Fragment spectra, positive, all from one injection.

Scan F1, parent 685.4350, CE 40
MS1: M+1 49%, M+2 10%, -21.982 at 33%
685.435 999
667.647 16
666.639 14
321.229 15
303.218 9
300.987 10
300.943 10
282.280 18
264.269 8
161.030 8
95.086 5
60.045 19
Ion formula C42H63NaO4P+; adduct and structure open. This ion alone may not settle the call. tR 676 s.

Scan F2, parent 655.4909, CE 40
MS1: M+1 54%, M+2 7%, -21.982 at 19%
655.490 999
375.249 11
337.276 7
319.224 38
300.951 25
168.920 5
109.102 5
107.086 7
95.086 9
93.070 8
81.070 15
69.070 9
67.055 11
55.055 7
Ion C39H68NaO6+, likely [M+Na]+ of C39H68O6; structure open. (p = 0.89). tR 676 s.
Annotated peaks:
55.055 C4H7+
67.055 C5H7+
69.070 C5H9+
81.070 C6H9+
93.070 C7H9+
95.086 C7H11+
107.086 C8H11+
109.102 C8H13+
319.224 C18H32NaO3+
655.490 precursor

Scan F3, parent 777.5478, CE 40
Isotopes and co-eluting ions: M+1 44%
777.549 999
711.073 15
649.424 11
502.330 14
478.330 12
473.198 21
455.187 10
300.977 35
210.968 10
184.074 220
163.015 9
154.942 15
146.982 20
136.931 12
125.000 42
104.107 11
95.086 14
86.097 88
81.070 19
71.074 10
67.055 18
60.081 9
By mass alone: 95.086 C7H11+, 86.097 C5H12N+, 81.070 C6H9+, 67.055 C5H7+. tR 677 s.

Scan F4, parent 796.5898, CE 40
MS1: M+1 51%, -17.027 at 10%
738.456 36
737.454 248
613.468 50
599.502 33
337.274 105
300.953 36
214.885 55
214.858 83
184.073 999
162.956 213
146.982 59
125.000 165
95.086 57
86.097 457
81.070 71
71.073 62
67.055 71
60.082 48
Ion formula probably C45H83NO8P+. tR 677 s.
Annotated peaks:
60.082 C3H10N+
67.055 C5H7+
81.070 C6H9+
86.097 C5H12N+
95.086 C7H11+
125.000 C2H6O4P+
184.073 C5H15NO4P+
337.274 C21H37O3+

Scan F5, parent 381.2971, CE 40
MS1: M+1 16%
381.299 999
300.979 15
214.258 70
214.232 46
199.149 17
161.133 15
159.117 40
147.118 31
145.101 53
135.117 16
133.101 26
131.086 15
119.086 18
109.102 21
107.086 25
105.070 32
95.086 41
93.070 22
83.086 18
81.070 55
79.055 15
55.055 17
Ion formula probably C21H42NaO4+. This spectrum alone may not be enough to confirm it. (p = 0.67). tR 677 s.
Annotated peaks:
55.055 C4H7+
79.055 C6H7+
81.070 C6H9+
83.086 C6H11+
93.070 C7H9+
95.086 C7H11+
105.070 C8H9+
107.086 C8H11+
109.102 C8H13+
119.086 C9H11+
131.086 C10H11+
133.101 C10H13+
135.117 C10H15+
145.101 C11H13+
147.118 C11H15+
159.117 C12H15+
161.133 C12H17+
381.299 precursor

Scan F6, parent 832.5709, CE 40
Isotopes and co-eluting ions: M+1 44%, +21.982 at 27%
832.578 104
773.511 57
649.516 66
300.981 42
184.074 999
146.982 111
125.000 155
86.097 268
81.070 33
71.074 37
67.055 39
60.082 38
Ion formula probably C44H83NO11P+. Likely class: Glycerophospholipids. A better scan would help confirm this. (p = 0.71). tR 678 s.
Annotated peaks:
86.097 C5H12N+
125.000 C2H6O4P+
184.074 C5H15NO4P+
649.516 C36H74O7P+ (loss of C8H9NO4)
832.578 precursor

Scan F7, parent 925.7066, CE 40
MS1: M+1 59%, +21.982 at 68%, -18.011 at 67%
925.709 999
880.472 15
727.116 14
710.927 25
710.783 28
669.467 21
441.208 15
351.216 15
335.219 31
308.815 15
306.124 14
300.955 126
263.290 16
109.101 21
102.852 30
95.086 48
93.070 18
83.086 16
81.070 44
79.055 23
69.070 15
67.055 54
By mass alone: 109.101 C8H13+, 95.086 C7H11+, 93.070 C7H9+, 83.086 C6H11+, 81.070 C6H9+, 79.055 C6H7+, 69.070 C5H9+, 67.055 C5H7+. tR 678 s.

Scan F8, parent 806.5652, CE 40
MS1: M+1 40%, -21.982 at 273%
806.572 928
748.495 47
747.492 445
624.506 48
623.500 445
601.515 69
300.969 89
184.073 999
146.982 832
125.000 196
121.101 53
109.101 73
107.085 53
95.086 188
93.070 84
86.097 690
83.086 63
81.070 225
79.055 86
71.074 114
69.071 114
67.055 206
Ion formula probably C44H82NNaO8P+. Likely class: Glycerophospholipids. (p = 0.88). tR 678 s.
Annotated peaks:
67.055 C5H7+
69.071 C5H9+
79.055 C6H7+
81.070 C6H9+
83.086 C6H11+
86.097 C5H12N+
93.070 C7H9+
95.086 C7H11+
107.085 C8H11+
109.101 C8H13+
121.101 C9H13+
146.982 C2H5NaO4P+
747.492 C41H73NaO8P+ (loss of C3H9N)
806.572 precursor

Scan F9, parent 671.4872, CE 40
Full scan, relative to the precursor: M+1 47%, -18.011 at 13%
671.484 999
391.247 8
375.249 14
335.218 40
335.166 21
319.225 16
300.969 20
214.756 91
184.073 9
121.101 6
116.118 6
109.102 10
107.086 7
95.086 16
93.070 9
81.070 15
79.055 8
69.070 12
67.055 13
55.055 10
Ion formula probably C39H68NaO7+. A better scan would help confirm this. tR 678 s.

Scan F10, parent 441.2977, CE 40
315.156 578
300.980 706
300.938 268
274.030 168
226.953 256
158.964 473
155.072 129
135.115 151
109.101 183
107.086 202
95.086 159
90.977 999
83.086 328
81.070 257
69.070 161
Ion formula probably C26H42NaO4+. This spectrum alone may not be enough to confirm it. The spectrum may be mixed. tR 678 s.

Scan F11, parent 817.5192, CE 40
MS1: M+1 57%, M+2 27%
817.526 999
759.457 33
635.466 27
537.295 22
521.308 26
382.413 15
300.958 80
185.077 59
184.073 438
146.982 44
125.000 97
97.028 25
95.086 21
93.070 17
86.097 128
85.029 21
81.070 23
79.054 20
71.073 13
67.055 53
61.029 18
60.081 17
By mass alone: 86.097 C5H12N+, 81.070 C6H9+, 67.055 C5H7+. tR 679 s.

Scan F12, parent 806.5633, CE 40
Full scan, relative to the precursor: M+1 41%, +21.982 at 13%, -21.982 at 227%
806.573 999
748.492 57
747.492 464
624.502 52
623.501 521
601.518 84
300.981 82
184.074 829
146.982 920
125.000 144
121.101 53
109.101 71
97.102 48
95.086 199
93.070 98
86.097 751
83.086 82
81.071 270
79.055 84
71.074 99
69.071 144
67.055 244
Ion formula probably C44H82NNaO8P+. (p = 0.88). tR 679 s.
Annotated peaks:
67.055 C5H7+
69.071 C5H9+
79.055 C6H7+
81.071 C6H9+
83.086 C6H11+
86.097 C5H12N+
93.070 C7H9+
95.086 C7H11+
97.102 C7H13+
109.101 C8H13+
121.101 C9H13+
146.982 C2H5NaO4P+
747.492 C41H73NaO8P+ (loss of C3H9N)
748.492 C40H72NNaO8P+ (loss of C4H10)
806.573 precursor

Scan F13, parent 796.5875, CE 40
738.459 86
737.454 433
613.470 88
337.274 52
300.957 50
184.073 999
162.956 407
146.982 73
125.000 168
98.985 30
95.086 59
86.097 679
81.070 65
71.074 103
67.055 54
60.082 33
Ion formula probably C45H83NO8P+. The spectrum may be mixed. tR 679 s.
Annotated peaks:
67.055 C5H7+
81.070 C6H9+
86.097 C5H12N+
95.086 C7H11+
125.000 C2H6O4P+
184.073 C5H15NO4P+
337.274 C21H37O3+

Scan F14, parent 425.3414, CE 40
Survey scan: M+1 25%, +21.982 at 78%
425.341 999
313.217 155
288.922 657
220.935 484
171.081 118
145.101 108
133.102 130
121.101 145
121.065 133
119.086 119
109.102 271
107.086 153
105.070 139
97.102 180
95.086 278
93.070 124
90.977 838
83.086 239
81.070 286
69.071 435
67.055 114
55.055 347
Ion formula probably C29H45O2+. (p = 0.56). tR 679 s.
Annotated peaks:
55.055 C4H7+
67.055 C5H7+
69.071 C5H9+
81.070 C6H9+
83.086 C6H11+
93.070 C7H9+
95.086 C7H11+
97.102 C7H13+
105.070 C8H9+
107.086 C8H11+
109.102 C8H13+
119.086 C9H11+
121.065 C8H9O+
121.101 C9H13+
133.102 C10H13+
145.101 C11H13+
171.081 C12H11O+
313.217 C21H29O2+ (loss of C8H16)
425.341 precursor

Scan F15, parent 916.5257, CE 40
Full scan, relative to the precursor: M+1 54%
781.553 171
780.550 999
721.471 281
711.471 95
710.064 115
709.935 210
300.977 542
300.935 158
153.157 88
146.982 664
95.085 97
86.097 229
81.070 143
Ion formula probably C46H78NO17+. A better scan would help confirm this. tR 679 s.

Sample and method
Organism or sample type: Triticum aestivum
MS platform: Thermo Q Exactive HF-X Orbitrap
Extract: 80% methanol
Method: positive polarity, C18
Material: grain
Strain: Zhengmai 7698
This injection: sample source: wheat grains; cultivar: ZM7698
Data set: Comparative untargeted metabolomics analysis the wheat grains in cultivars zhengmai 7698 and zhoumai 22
